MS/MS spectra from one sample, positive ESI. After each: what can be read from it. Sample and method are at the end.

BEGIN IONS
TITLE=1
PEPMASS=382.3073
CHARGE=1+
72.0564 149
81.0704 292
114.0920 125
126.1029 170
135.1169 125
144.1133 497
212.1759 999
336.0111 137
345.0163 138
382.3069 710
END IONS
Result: Low-mass fragments fit 144.1133 C6H14N3O+, 114.0920 C6H12NO+, 81.0704 C6H9+. Elutes at 2.9 min.

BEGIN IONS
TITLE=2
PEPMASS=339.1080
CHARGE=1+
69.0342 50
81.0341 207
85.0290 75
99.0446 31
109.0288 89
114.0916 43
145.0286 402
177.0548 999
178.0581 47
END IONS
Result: Low-mass fragments fit 109.0288 C6H5O2+, 85.0290 C4H5O2+, 81.0341 C5H5O+, 69.0342 C4H5O+. Elutes at 2.9 min.

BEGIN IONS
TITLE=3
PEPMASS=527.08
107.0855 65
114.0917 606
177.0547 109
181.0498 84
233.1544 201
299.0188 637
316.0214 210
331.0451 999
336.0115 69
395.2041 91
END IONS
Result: Low-mass fragments fit 114.0917 C6H12NO+, 107.0855 C8H11+. Elutes at 2.9 min.

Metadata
Source: Euphorbiaceae
Instrument: Q-Exactive Plus
Preparation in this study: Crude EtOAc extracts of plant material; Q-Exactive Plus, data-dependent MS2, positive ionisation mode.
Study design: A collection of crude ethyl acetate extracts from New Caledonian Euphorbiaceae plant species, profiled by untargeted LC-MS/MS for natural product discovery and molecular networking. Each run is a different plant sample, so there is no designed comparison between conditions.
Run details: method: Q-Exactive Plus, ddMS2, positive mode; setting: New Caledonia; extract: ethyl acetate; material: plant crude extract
Dataset: New Caledonian Euphorbiaceae part1
